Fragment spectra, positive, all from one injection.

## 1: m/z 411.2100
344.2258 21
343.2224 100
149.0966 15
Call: Low-mass fragments fit 149.0966 C10H13O+. Tentative formulas, best first: C18H32N2NaO7+ (69% of fragment height). Eluted at 336 s.

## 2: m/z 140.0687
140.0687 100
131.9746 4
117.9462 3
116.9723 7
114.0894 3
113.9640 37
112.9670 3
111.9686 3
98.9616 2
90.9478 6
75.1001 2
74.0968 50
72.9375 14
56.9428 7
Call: Likely inorganic or metal-containing ion. This scan alone may not settle the call. Confidence 0.78. Eluted at 332 s.

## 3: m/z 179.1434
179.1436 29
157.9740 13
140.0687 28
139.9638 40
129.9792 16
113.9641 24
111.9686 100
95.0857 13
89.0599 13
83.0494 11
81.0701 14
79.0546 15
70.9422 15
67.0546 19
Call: Ion formula C12H19O+; adduct and structure open. Some main peaks are unassigned, so the spectrum may be mixed. Eluted at 333 s.

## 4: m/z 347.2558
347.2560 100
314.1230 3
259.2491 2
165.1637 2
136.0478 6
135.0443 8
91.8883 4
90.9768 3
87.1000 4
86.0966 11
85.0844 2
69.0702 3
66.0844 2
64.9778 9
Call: Low-mass fragments fit 165.1637 C12H21+, 86.0966 C5H12N+, 69.0702 C5H9+. Often a marker: 86.0966 (leucine or isoleucine immonium); isomers are possible. Eluted at 340 s.

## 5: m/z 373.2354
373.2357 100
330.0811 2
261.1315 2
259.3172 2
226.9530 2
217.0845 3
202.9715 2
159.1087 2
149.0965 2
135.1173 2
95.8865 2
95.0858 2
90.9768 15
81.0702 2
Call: Ion formula C21H34NaO4+; adduct and structure open. Another ion of the same compound would help confirm this. Eluted at 337 s.

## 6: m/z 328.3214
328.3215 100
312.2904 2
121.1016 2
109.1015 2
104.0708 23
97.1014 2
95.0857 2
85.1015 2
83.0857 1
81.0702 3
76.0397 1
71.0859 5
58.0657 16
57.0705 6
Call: Likely carboxymethyl-hexadecyl-dimethylazanium, CCCCCCCCCCCCCCCC[N+](C)(C)CC(=O)[O-] or a close isomer (C20H41NO2, [M+H]+). Class: Carboxylic acids and derivatives. Confidence 0.78. Eluted at 336 s.
Candidates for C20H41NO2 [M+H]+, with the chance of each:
  78% carboxymethyl-hexadecyl-dimethylazanium, CCCCCCCCCCCCCCCC[N+](C)(C)CC(=O)[O-]
  22% none of these
Fragment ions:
  m/z 57.0705 C4H9+
  m/z 58.0657 C3H8N+
  m/z 71.0859 C5H11+
  m/z 76.0397 C2H6NO2+
  m/z 81.0702 C6H9+
  m/z 83.0857 C6H11+
  m/z 85.1015 C6H13+
  m/z 95.0857 C7H11+
  m/z 97.1014 C7H13+
  m/z 104.0708 C4H10NO2+
  m/z 109.1015 C8H13+
  m/z 121.1016 C9H13+
  m/z 312.2904 C19H38NO2+ (CH4 lost)
  m/z 328.3215 C20H42NO2+ (precursor)

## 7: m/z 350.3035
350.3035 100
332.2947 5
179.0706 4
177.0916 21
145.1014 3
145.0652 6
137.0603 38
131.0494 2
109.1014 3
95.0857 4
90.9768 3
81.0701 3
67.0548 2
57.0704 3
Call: Ion formula C20H41NNaO2+; adduct and structure open. Another ion of the same compound would help confirm this. Eluted at 337 s.

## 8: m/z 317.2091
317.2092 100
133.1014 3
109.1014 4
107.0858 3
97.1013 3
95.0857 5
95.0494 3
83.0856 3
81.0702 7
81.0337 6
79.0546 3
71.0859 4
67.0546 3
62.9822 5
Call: Likely formula C18H30O3 ([M+Na]+, ion C18H30NaO3+). This scan alone may not settle the call. Confidence 0.82. Eluted at 339 s.
Fragment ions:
  m/z 67.0546 C5H7+
  m/z 71.0859 C5H11+
  m/z 79.0546 C6H7+
  m/z 81.0337 C5H5O+
  m/z 81.0702 C6H9+
  m/z 83.0856 C6H11+
  m/z 95.0494 C6H7O+
  m/z 95.0857 C7H11+
  m/z 97.1013 C7H13+
  m/z 107.0858 C8H11+
  m/z 109.1014 C8H13+
  m/z 133.1014 C10H13+ (C8H17NaO3 lost)
  m/z 317.2092 C18H30NaO3+ (precursor)

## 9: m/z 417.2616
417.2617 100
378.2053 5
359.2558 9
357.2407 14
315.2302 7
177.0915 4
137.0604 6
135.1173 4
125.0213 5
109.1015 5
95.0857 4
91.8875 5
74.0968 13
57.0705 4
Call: Tentative composition C23H38NaO5+. Confidence 0.77. Eluted at 339 s.
Candidates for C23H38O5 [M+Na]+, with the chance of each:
  7% COC1CC2(CCC3(O2)C(C)CC(OC(C)=O)C2C(C)(C)CCCC23C)CO1
  6% COC1OCCC12CCC1(O2)C(C)CC(OC(C)=O)C2C(C)(C)CCCC21C
  4% C=C(CC(=O)C(C)CCCC1(CO)OC1CCC(C)=CCOC(C)=O)C(C)C
  83% none of these
Fragment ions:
  m/z 57.0705 C4H9+
  m/z 95.0857 C7H11+
  m/z 109.1015 C8H13+
  m/z 125.0213 C4H6NaO3+
  m/z 135.1173 C10H15+
  m/z 137.0604 C8H9O2+
  m/z 177.0915 C11H13O2+
  m/z 315.2302 C19H32NaO2+ (C4H6O3 lost)
  m/z 357.2407 C21H34NaO3+ (C2H4O2 lost)
  m/z 359.2558 C21H36NaO3+ (C2H2O2 lost)
  m/z 417.2617 C23H38NaO5+ (precursor)

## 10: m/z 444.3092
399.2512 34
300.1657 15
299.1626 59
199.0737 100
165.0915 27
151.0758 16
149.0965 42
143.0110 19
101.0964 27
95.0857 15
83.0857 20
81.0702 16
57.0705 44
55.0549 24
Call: Likely formula C20H43O7P ([M+NH4]+, ion C20H47NO7P+). This scan alone may not settle the call. Confidence 0.82. Eluted at 335 s.
Fragment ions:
  m/z 55.0549 C4H7+
  m/z 57.0705 C4H9+
  m/z 81.0702 C6H9+
  m/z 83.0857 C6H11+
  m/z 95.0857 C7H11+
  m/z 101.0964 C6H13O+
  m/z 143.0110 C2H8O5P+
  m/z 149.0965 C10H13O+
  m/z 151.0758 C9H11O2+
  m/z 165.0915 C10H13O2+
  m/z 199.0737 C6H16O5P+
  m/z 299.1626 C12H28O6P+ (C8H19NO lost)
  m/z 399.2512 C18H40O7P+ (C2H7N lost)

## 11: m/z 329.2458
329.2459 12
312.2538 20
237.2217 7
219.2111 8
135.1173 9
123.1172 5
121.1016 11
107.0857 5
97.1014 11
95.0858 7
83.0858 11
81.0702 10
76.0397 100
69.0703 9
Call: Tentative composition C20H34NaO2+. Another ion of the same compound would help confirm this. Some main peaks are unassigned, so the spectrum may be mixed. Eluted at 331 s.

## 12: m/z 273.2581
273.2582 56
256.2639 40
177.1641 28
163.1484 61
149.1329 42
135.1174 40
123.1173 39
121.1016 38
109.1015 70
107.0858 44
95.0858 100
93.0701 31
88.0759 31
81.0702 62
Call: Low-mass fragments fit 163.1484 C12H19+, 149.1329 C11H17+, 135.1174 C10H15+, 123.1173 C9H15+, 121.1016 C9H13+, 109.1015 C8H13+, 107.0858 C8H11+, 95.0858 C7H11+, 93.0701 C7H9+, 81.0702 C6H9+. Eluted at 340 s.

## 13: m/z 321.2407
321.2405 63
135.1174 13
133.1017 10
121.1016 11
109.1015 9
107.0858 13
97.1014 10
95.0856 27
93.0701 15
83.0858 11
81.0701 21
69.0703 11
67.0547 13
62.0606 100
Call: Ion formula C18H34NaO3+; adduct and structure open. Confidence 0.91. Eluted at 335 s.
Candidates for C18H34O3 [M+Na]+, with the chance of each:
  28% FA 18:1+1O, CCCCCCCCC1OC1CCCCCCCC(=O)O
  72% none of these
Fragment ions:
  m/z 67.0547 C5H7+
  m/z 69.0703 C5H9+
  m/z 81.0701 C6H9+
  m/z 83.0858 C6H11+
  m/z 93.0701 C7H9+
  m/z 95.0856 C7H11+
  m/z 97.1014 C7H13+
  m/z 107.0858 C8H11+
  m/z 109.1015 C8H13+
  m/z 121.1016 C9H13+
  m/z 133.1017 C10H13+ (C8H21NaO3 lost)
  m/z 135.1174 C10H15+ (C8H19NaO3 lost)
  m/z 321.2405 C18H34NaO3+ (precursor)

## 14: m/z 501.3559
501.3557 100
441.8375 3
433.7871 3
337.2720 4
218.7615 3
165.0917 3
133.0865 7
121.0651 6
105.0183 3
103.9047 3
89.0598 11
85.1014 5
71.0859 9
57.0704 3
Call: Likely formula C29H50O5 ([M+Na]+, ion C29H50NaO5+). Class: Prenol lipids. Another ion of the same compound would help confirm this. Confidence 0.88. Eluted at 335 s.
Fragment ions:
  m/z 57.0704 C4H9+
  m/z 71.0859 C5H11+
  m/z 85.1014 C6H13+
  m/z 105.0183 C3H5O4+
  m/z 121.0651 C8H9O+
  m/z 165.0917 C10H13O2+
  m/z 337.2720 C19H38NaO3+ (C10H12O2 lost)
  m/z 501.3557 C29H50NaO5+ (precursor)

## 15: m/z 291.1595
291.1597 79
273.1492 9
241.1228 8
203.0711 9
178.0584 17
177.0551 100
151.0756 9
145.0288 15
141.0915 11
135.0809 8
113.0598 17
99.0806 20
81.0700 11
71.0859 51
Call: [M+H]+ of C17H22O4; best candidate, uncertain: 3-hydroxy-1-(4-hydroxy-3-methoxyphenyl)deca-1,3-dien-5-one, CCCCCC(=O)C=C(O)C=Cc1ccc(O)c(OC)c1. Confidence 0.53. Eluted at 332 s.
Candidates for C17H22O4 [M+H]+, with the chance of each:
  53% 3-hydroxy-1-(4-hydroxy-3-methoxyphenyl)deca-1,3-dien-5-one, CCCCCC(=O)C=C(O)C=Cc1ccc(O)c(OC)c1
  4% CCCCCC(=O)C=C(O)C=Cc1ccc(O)c(CO)c1
  43% none of these
Fragment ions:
  m/z 71.0859 C5H11+
  m/z 81.0700 C6H9+
  m/z 99.0806 C6H11O+ (C11H12O3 lost)
  m/z 113.0598 C6H9O2+ (C11H14O2 lost)
  m/z 135.0809 C9H11O+ (C8H12O3 lost)
  m/z 141.0915 C8H13O2+ (C9H10O2 lost)
  m/z 145.0288 C9H5O2+ (C8H18O2 lost)
  m/z 151.0756 C9H11O2+ (C8H12O2 lost)
  m/z 177.0551 C10H9O3+ (C7H14O lost)
  m/z 203.0711 C12H11O3+ (C5H12O lost)
  m/z 241.1228 C16H17O2+ (CH6O2 lost)
  m/z 273.1492 C17H21O3+ (H2O lost)
  m/z 291.1597 C17H23O4+ (precursor)

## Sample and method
Organism: Homo sapiens
Acquired on: Q Exactive
Preparation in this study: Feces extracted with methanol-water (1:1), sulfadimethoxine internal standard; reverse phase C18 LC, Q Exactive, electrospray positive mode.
Treatment: vegan diet
Material form: aqueous
Extract: methanol-water (1:1)
Method: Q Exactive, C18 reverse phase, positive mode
Material: feces
Dataset: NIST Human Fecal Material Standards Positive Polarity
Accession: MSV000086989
